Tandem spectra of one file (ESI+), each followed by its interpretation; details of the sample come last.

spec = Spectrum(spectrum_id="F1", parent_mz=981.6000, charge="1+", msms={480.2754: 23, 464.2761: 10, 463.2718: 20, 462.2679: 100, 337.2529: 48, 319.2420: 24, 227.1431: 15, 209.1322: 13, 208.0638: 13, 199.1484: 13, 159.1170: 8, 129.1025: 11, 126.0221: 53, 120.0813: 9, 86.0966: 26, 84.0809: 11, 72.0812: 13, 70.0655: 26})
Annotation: Fragments with one fitting formula: 159.1170 C12H15+, 120.0813 C8H10N+, 86.0966 C5H12N+, 84.0809 C5H10N+, 72.0812 C4H10N+, 70.0655 C4H8N+. Eluted at 4.1 min.

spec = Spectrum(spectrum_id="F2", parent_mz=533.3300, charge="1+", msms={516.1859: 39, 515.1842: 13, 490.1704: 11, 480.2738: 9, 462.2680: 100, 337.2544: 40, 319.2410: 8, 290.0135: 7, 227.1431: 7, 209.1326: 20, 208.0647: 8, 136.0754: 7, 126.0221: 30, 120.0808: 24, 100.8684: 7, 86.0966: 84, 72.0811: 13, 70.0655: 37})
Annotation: Fragments with one fitting formula: 120.0808 C8H10N+, 86.0966 C5H12N+, 72.0811 C4H10N+, 70.0655 C4H8N+. Eluted at 4.1 min.

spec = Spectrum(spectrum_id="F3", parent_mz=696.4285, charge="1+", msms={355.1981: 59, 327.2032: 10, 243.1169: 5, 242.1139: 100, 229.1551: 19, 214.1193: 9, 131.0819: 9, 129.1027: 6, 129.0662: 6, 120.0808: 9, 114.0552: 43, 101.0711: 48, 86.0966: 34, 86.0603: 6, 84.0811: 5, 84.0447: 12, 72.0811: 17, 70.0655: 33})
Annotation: Best ion formula, uncertain: C33H58N7O9+. Eluted at 3.9 min.
Peak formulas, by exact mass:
- m/z 70.0655 C4H8N+
- m/z 72.0811 C4H10N+
- m/z 84.0447 C4H6NO+
- m/z 84.0811 C5H10N+
- m/z 86.0603 C4H8NO+
- m/z 86.0966 C5H12N+
- m/z 101.0711 C4H9N2O+
- m/z 114.0552 C5H8NO2+
- m/z 120.0808 C8H10N+
- m/z 129.0662 C5H9N2O2+
- m/z 131.0819 C5H11N2O2+
- m/z 214.1193 C9H16N3O3+
- m/z 229.1551 C11H21N2O3+
- m/z 242.1139 C10H16N3O4+

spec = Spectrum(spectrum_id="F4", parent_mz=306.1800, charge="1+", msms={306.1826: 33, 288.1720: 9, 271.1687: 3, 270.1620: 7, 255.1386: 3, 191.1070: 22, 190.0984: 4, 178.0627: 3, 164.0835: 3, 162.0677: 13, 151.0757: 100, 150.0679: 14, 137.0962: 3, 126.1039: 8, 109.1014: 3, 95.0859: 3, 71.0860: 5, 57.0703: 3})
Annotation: Tentative formulas, best first: C16H24N3O3+ 0.77. The first would be C16H23N3O3 as [M+H]+. If C16H24N3O3+: peaks explained: 288.1720 C16H22N3O2+, 191.1070 C12H15O2+, 151.0757 C9H11O2+, 71.0860 C5H11+. Eluted at 4.2 min.

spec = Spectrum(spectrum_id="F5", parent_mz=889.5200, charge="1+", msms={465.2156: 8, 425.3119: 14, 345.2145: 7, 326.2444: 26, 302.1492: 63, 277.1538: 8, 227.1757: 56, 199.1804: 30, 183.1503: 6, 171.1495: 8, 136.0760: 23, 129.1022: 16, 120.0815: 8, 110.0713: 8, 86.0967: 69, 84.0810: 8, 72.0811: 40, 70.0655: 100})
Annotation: [M+H]+ of C47H68N8O9; a weak lead is CC(C)CC(N)C(=O)NC(CC(C)C)C(=O)NC(C(=O)NC(C(=O)NC(Cc1ccc(O)cc1)C(=O)N1CCCC1C(=O)NC(Cc1c[nH]c2ccccc12)C(=O)O)C(C)C)C(C)C or something close to it. Eluted at 4.1 min.
Chance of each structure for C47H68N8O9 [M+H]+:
- CC(C)CC(N)C(=O)NC(CC(C)C)C(=O)NC(C(=O)NC(C(=O)NC(Cc1ccc(O)cc1)C(=O)N1CCCC1C(=O)NC(Cc1c[nH]c2ccccc12)C(=O)O)C(C)C)C(C)C 0.62
- none of these 0.38
Peak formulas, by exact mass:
- m/z 70.0655 C4H8N+
- m/z 72.0811 C4H10N+
- m/z 84.0810 C5H10N+
- m/z 86.0967 C5H12N+
- m/z 110.0713 C5H8N3+
- m/z 120.0815 C8H10N+
- m/z 136.0760 C8H10NO+
- m/z 171.1495 C9H19N2O+
- m/z 183.1503 C10H19N2O+
- m/z 199.1804 C11H23N2O+
- m/z 227.1757 C12H23N2O2+
- m/z 326.2444 C17H32N3O3+

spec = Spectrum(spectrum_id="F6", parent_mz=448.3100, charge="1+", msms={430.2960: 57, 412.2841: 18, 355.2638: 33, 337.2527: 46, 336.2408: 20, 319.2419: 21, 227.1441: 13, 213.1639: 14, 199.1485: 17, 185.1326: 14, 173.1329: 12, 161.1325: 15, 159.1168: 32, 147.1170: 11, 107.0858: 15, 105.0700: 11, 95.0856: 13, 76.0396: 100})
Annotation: Fragments with one fitting formula: 173.1329 C13H17+, 161.1325 C12H17+, 159.1168 C12H15+, 147.1170 C11H15+, 107.0858 C8H11+, 105.0700 C8H9+, 95.0856 C7H11+, 76.0396 C2H6NO2+. Eluted at 4.1 min.

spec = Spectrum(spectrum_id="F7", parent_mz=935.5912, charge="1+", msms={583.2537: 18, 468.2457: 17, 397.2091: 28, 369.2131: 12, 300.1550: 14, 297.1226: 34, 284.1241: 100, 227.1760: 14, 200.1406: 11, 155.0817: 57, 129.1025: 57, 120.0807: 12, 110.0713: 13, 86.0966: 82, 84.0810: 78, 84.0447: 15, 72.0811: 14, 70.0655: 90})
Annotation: Fragments with one fitting formula: 155.0817 C7H11N2O2+, 120.0807 C8H10N+, 110.0713 C5H8N3+, 86.0966 C5H12N+, 84.0810 C5H10N+, 84.0447 C4H6NO+, 72.0811 C4H10N+, 70.0655 C4H8N+. Eluted at 4.2 min.

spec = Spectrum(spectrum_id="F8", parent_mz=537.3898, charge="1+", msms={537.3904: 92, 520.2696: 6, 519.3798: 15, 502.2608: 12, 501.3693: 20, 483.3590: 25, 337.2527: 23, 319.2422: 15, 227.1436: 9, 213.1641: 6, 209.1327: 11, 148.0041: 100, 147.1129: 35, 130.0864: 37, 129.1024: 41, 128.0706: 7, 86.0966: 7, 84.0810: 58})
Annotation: Likely Lys-CA, CC(CCC(=O)NC(CCCCN)C(=O)O)C1CCC2C3C(O)CC4CC(O)CCC4(C)C3CC(O)C12C or a close isomer (C30H52N2O6, [M+H]+). Likely class: Steroids and steroid derivatives. Eluted at 4.0 min.
Chance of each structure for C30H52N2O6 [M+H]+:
- Lys-CA, CC(CCC(=O)NC(CCCCN)C(=O)O)C1CCC2C3C(O)CC4CC(O)CCC4(C)C3CC(O)C12C 0.31
- none of these 0.69
Peak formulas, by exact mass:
- m/z 84.0810 C5H10N+
- m/z 86.0966 C5H12N+
- m/z 128.0706 C6H10NO2+
- m/z 130.0864 C6H12NO2+
- m/z 147.1129 C6H15N2O2+
- m/z 209.1327 C16H17+
- m/z 213.1641 C16H21+
- m/z 227.1436 C16H19O+
- m/z 483.3590 C30H47N2O3+ (3 H2O lost)
- m/z 501.3693 C30H49N2O4+ (2 H2O lost)
- m/z 519.3798 C30H51N2O5+ (H2O lost)
- m/z 537.3904 C30H53N2O6+ (precursor)

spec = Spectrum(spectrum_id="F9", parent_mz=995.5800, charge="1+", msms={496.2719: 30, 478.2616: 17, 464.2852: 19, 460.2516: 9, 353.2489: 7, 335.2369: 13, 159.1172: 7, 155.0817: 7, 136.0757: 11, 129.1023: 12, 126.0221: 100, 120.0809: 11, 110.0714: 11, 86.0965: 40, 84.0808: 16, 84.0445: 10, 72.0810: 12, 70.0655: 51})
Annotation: Best ion formula, uncertain: C46H79N10O14+. This ion alone may not settle the call. Eluted at 3.9 min.
Peak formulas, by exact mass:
- m/z 70.0655 C4H8N+
- m/z 72.0810 C4H10N+
- m/z 84.0445 C4H6NO+
- m/z 84.0808 C5H10N+
- m/z 86.0965 C5H12N+
- m/z 110.0714 C5H8N3+
- m/z 120.0809 C8H10N+
- m/z 136.0757 C8H10NO+
- m/z 155.0817 C7H11N2O2+
- m/z 159.1172 C12H15+
- m/z 335.2369 C24H31O+
- m/z 353.2489 C24H33O2+

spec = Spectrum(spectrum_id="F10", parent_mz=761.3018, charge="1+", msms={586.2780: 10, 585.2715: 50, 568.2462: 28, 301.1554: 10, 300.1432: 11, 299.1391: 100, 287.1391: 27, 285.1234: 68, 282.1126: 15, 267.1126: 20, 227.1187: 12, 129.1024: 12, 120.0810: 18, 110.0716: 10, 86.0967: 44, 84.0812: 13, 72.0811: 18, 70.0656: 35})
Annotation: [M+H]+ of C39H44N4O12; a weak lead is C=CC1=C(C)C(=CC2=NC(Cc3[nH]c(C=C4NC(=O)C(C)=C4C=C)c(C)c3CCC(=O)OC3OC(C(=O)O)C(O)C(O)C3O)C(CCC(=O)O)=C2C)NC1=O or something close to it. Eluted at 4.0 min.
Chance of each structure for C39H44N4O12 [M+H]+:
- C=CC1=C(C)C(=CC2=NC(Cc3[nH]c(C=C4NC(=O)C(C)=C4C=C)c(C)c3CCC(=O)OC3OC(C(=O)O)C(O)C(O)C3O)C(CCC(=O)O)=C2C)NC1=O 0.24
- Bilirubin glucuronide, C=CC1=C(C)C(=Cc2[nH]c(Cc3[nH]c(C=C4NC(=O)C(C)=C4C=C)c(C)c3CCC(=O)O)c(CCC(=O)OC3OC(C(=O)O)C(O)C(O)C3O)c2C)NC1=O 0.21
- C=CC1=C(C)C(=Cc2[nH]c(Cc3[nH]c(C=C4NC(=O)C(C)=C4C=C)c(C)c3CCC(=O)OC3C(O)C(O)OC(C(=O)O)C3O)c(CCC(=O)O)c2C)NC1=O 0.04
- C=CC1=C(C)C(=Cc2[nH]c(Cc3[nH]c(C=C4NC(=O)C(C)=C4C=C)c(C)c3CCC(=O)O)c(CCC(=O)OC3C(O)C(O)OC(C(=O)O)C3O)c2C)NC1=O 0.04
- none of these 0.47
Peak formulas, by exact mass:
- m/z 70.0656 C4H8N+
- m/z 72.0811 C4H10N+
- m/z 84.0812 C5H10N+
- m/z 86.0967 C5H12N+
- m/z 110.0716 C5H8N3+
- m/z 120.0810 C8H10N+
- m/z 227.1187 C14H15N2O+
- m/z 267.1126 C16H15N2O2+
- m/z 282.1126 C17H16NO3+
- m/z 285.1234 C16H17N2O3+
- m/z 287.1391 C16H19N2O3+
- m/z 299.1391 C17H19N2O3+
- m/z 301.1554 C17H21N2O3+
- m/z 568.2462 C33H34N3O6+
- m/z 585.2715 C33H37N4O6+
- m/z 586.2780 C30H40N3O9+

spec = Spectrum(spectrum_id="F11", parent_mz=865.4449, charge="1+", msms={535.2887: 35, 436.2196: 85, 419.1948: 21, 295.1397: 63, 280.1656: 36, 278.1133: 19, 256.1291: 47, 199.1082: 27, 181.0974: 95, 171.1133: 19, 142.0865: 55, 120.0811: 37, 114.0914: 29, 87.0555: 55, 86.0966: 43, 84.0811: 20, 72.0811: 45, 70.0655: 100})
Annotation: Fragments with one fitting formula: 171.1133 C8H15N2O2+, 142.0865 C7H12NO2+, 120.0811 C8H10N+, 114.0914 C6H12NO+, 87.0555 C3H7N2O+, 86.0966 C5H12N+, 84.0811 C5H10N+, 72.0811 C4H10N+, 70.0655 C4H8N+. Eluted at 4.2 min.

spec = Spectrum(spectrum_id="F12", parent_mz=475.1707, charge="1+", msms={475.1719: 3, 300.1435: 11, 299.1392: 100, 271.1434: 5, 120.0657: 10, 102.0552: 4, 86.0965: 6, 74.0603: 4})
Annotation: Mass differences fit C6H8O6 to 299.1392. Tentative formulas, best first: C23H27N2O9+ 0.62. If C23H27N2O9+: main product ions: 299.1392 C17H19N2O3+, 271.1434 C16H19N2O2+, 120.0657 C4H10NO3+, 102.0552 C4H8NO2+, 86.0965 C5H12N+. Eluted at 4.1 min.

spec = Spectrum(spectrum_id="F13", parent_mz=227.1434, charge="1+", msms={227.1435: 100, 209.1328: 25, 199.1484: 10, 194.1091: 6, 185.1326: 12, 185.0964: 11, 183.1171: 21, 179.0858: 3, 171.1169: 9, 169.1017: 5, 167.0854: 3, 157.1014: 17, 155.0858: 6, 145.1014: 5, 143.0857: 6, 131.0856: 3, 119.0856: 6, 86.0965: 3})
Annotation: Mass differences fit H2O to 209.1328, CO to 199.1484, C2H2O to 185.1326, C3H6 to 185.0964. Fragments with one fitting formula: 171.1169 C13H15+, 169.1017 C13H13+, 157.1014 C12H13+, 155.0858 C12H11+, 145.1014 C11H13+, 143.0857 C11H11+, 131.0856 C10H11+, 119.0856 C9H11+. Eluted at 4.1 min.

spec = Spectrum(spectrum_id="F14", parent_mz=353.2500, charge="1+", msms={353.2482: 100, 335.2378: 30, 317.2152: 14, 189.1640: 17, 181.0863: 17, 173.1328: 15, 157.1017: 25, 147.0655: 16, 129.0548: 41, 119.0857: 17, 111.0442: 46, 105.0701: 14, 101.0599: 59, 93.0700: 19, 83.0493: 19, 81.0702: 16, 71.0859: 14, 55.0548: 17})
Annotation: Best ion formula, uncertain: C24H33O2+. Eluted at 3.9 min.
Peak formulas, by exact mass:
- m/z 55.0548 C4H7+
- m/z 71.0859 C5H11+
- m/z 81.0702 C6H9+
- m/z 83.0493 C5H7O+
- m/z 93.0700 C7H9+
- m/z 101.0599 C5H9O2+
- m/z 105.0701 C8H9+
- m/z 111.0442 C6H7O2+
- m/z 119.0857 C9H11+
- m/z 157.1017 C12H13+
- m/z 173.1328 C13H17+
- m/z 189.1640 C14H21+
- m/z 335.2378 C24H31O+ (H2O lost)
- m/z 353.2482 C24H33O2+ (precursor)

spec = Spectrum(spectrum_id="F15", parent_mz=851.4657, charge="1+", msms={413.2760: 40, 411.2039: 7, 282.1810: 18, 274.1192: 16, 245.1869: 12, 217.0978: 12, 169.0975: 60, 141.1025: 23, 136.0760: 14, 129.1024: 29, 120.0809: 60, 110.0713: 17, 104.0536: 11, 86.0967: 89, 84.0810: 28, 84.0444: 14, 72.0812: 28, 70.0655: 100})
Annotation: Ion C43H63N8O10+, likely [M+H]+ of C43H62N8O10; structure open. Eluted at 4.0 min.
Chance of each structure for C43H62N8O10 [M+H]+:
- CC(C)CC(NC(=O)C(CC(C)C)NC(=O)C(C)NC(=O)C1CCCN1C(=O)C(Cc1ccccc1)NC(=O)CNC(=O)C(CO)NC(=O)C(N)Cc1ccccc1)C(=O)O (in silico) 0.10
- none of these 0.90
Peak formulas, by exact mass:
- m/z 70.0655 C4H8N+
- m/z 72.0812 C4H10N+
- m/z 84.0444 C4H6NO+
- m/z 84.0810 C5H10N+
- m/z 86.0967 C5H12N+
- m/z 110.0713 C5H8N3+
- m/z 120.0809 C8H10N+
- m/z 136.0760 C8H10NO+
- m/z 141.1025 C7H13N2O+
- m/z 169.0975 C8H13N2O2+
- m/z 217.0978 C12H13N2O2+
- m/z 245.1869 C12H25N2O3+
- m/z 274.1192 C14H16N3O3+
- m/z 282.1810 C14H24N3O3+

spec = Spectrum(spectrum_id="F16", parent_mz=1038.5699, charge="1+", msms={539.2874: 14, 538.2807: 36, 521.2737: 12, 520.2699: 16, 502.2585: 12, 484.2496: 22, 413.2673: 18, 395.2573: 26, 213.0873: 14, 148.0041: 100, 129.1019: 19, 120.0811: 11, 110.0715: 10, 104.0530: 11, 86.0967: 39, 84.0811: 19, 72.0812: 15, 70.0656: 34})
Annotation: Fragments with one fitting formula: 120.0811 C8H10N+, 110.0715 C5H8N3+, 86.0967 C5H12N+, 84.0811 C5H10N+, 72.0812 C4H10N+, 70.0656 C4H8N+. Eluted at 4.1 min.

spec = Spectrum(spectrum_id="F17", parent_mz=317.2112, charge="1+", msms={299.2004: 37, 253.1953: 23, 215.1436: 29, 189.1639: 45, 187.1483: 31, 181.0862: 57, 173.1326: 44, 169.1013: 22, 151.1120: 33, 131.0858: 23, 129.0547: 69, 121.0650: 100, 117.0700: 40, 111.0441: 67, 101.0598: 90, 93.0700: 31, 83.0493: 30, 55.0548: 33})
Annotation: Mass differences fit H2O to 299.2004, CH2O2 + H2O to 253.1953. Fragments with one fitting formula: 173.1326 C13H17+, 169.1013 C13H13+, 151.1120 C10H15O+, 131.0858 C10H11+, 129.0547 C6H9O3+, 121.0650 C8H9O+, 117.0700 C9H9+, 111.0441 C6H7O2+, 101.0598 C5H9O2+, 93.0700 C7H9+, 83.0493 C5H7O+, 55.0548 C4H7+. Eluted at 3.9 min.

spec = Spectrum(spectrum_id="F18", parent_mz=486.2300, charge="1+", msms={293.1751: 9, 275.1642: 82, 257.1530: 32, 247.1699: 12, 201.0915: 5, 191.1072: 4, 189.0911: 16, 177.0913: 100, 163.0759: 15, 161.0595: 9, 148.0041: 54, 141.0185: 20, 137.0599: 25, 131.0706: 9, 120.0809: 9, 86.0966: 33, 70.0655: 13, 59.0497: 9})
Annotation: Fragments with one fitting formula: 141.0185 C6H5O4+, 131.0706 C6H11O3+, 120.0809 C8H10N+, 86.0966 C5H12N+, 70.0655 C4H8N+, 59.0497 C3H7O+. Eluted at 4.1 min.

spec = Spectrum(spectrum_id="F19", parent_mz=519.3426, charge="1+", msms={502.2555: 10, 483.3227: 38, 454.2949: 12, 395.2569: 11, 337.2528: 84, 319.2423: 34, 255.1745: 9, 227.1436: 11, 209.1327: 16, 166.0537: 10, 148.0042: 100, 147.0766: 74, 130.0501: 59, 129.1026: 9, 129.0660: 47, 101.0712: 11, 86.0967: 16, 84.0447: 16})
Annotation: Composition C29H47N2O6+; not identified further. Likely class: Steroids and steroid derivatives. Eluted at 4.2 min.
Peak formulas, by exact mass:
- m/z 84.0447 C4H6NO+
- m/z 86.0967 C5H12N+
- m/z 101.0712 C4H9N2O+
- m/z 129.0660 C5H9N2O2+
- m/z 130.0501 C5H8NO3+
- m/z 147.0766 C5H11N2O3+
- m/z 166.0537 C11H6N2+•
- m/z 209.1327 C16H17+
- m/z 227.1436 C16H19O+
- m/z 255.1745 C18H23O+
- m/z 337.2528 C24H33O+
- m/z 454.2949 C28H40NO4+ (CH7NO2 lost)
- m/z 483.3227 C29H43N2O4+ (2 H2O lost)

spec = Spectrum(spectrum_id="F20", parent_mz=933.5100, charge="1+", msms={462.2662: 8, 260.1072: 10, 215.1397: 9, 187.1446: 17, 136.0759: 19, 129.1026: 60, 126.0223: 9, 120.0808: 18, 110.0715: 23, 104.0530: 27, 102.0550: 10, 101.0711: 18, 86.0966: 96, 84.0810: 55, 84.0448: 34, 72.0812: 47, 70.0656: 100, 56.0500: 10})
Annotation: Fragments with one fitting formula: 136.0759 C8H10NO+, 120.0808 C8H10N+, 110.0715 C5H8N3+, 102.0550 C4H8NO2+, 101.0711 C4H9N2O+, 86.0966 C5H12N+, 84.0810 C5H10N+, 84.0448 C4H6NO+, 72.0812 C4H10N+, 70.0656 C4H8N+, 56.0500 C3H6N+. Eluted at 4.1 min.

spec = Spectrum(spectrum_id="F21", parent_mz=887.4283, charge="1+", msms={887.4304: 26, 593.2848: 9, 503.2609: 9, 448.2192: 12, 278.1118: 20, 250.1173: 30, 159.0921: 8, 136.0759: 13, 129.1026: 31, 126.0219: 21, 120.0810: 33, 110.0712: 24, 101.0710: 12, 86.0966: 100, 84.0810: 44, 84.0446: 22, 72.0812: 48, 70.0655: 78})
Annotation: Fragments with one fitting formula: 159.0921 C10H11N2+, 136.0759 C8H10NO+, 120.0810 C8H10N+, 110.0712 C5H8N3+, 101.0710 C4H9N2O+, 86.0966 C5H12N+, 84.0810 C5H10N+, 84.0446 C4H6NO+, 72.0812 C4H10N+, 70.0655 C4H8N+. Eluted at 4.2 min.

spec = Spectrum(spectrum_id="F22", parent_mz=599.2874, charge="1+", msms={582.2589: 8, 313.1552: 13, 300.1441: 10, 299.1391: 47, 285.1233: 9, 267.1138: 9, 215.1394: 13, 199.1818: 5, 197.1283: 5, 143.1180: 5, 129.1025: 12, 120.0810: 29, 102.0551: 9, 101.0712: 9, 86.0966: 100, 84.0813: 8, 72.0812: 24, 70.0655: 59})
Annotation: Ion C34H39N4O6+, likely [M+H]+ of C34H38N4O6; structure open. Likely class: Tetrapyrroles and derivatives. A better scan would help confirm this. Eluted at 3.9 min.
Chance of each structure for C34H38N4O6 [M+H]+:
- C=CC1=C(C)C(=Cc2[nH]c(Cc3[nH]c(C=C4NC(=O)C(C)=C4C=C)c(C)c3CCC(=O)O)c(CCC(=O)OC)c2C)NC1=O 0.09
- C=CC1=C(C)C(=O)NC1=Cc1[nH]c(Cc2[nH]c(C=C3NC(=O)C(C)=C3C=C)c(C)c2CCC(=O)OC)c(CCC(=O)O)c1C 0.04
- C=CC1=C(C)C(=O)NC1=CC1=NC(C(C)c2[nH]c(C=C3NC(=O)C(C)=C3C=C)c(C)c2CCC(=O)O)C(CCC(=O)O)=C1C 0.04
- none of these 0.83
Peak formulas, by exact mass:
- m/z 70.0655 C4H8N+
- m/z 72.0812 C4H10N+
- m/z 84.0813 C5H10N+
- m/z 86.0966 C5H12N+
- m/z 101.0712 C4H9N2O+
- m/z 102.0551 C4H8NO2+
- m/z 120.0810 C8H10N+
- m/z 143.1180 C7H15N2O+
- m/z 197.1283 C10H17N2O2+
- m/z 215.1394 C10H19N2O3+
- m/z 267.1138 C16H15N2O2+
- m/z 285.1233 C16H17N2O3+
- m/z 299.1391 C17H19N2O3+
- m/z 313.1552 C18H21N2O3+
- m/z 582.2589 C34H36N3O6+ (NH3 lost)

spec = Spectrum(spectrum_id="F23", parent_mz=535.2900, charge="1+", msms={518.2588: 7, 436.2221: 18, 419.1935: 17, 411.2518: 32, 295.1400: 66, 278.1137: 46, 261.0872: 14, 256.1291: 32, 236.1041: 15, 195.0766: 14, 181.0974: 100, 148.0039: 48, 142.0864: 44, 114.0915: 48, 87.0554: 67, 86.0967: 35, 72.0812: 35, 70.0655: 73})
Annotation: Fragments with one fitting formula: 142.0864 C7H12NO2+, 114.0915 C6H12NO+, 87.0554 C3H7N2O+, 86.0967 C5H12N+, 72.0812 C4H10N+, 70.0655 C4H8N+. Eluted at 4.2 min.

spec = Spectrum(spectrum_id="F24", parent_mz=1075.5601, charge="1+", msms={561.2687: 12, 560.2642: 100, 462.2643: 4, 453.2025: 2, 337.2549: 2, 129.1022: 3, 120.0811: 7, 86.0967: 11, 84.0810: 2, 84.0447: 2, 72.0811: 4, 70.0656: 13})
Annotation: Fragments with one fitting formula: 120.0811 C8H10N+, 86.0967 C5H12N+, 70.0656 C4H8N+. Eluted at 4.1 min.

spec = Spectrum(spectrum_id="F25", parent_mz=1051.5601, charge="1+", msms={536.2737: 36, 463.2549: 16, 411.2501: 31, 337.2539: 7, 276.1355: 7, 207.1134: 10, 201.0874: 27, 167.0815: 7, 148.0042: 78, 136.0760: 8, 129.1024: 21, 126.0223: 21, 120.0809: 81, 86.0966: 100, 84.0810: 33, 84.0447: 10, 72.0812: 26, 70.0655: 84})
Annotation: Fragments with one fitting formula: 167.0815 C8H11N2O2+, 136.0760 C8H10NO+, 120.0809 C8H10N+, 86.0966 C5H12N+, 84.0810 C5H10N+, 84.0447 C4H6NO+, 72.0812 C4H10N+, 70.0655 C4H8N+. Eluted at 3.9 min.

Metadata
Source: Mus musculus
Instrument: Q Exactive
Study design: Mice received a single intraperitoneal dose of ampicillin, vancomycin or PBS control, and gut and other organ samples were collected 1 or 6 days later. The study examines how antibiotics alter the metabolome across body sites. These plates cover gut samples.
Extract: methanol-water (1:1)
Method: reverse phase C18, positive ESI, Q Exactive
Project: ABX 3D Mouse Plates 1-16
Keywords: 3DMouse
